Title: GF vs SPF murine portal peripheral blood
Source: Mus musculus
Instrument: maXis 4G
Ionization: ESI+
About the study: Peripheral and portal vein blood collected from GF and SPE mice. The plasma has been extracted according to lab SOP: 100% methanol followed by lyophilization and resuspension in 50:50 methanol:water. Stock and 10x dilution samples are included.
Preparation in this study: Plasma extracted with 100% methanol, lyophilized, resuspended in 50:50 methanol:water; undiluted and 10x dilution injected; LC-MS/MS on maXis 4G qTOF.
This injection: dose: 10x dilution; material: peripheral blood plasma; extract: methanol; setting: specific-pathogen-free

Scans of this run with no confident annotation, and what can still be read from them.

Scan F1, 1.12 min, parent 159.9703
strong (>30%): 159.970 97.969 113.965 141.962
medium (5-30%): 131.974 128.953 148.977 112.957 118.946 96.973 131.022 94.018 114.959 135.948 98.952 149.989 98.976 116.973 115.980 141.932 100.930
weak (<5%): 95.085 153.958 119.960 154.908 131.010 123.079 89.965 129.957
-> Likely inorganic or metal-containing ion. (p = 0.80)

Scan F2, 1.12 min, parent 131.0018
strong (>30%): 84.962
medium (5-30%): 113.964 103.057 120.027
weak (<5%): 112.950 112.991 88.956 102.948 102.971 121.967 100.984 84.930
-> Likely inorganic or metal-containing ion. (p = 0.80)

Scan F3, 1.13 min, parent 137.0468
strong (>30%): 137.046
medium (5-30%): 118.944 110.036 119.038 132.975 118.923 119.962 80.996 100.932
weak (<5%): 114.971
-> Precursor loses H2O to 119.038, HCN to 110.036.
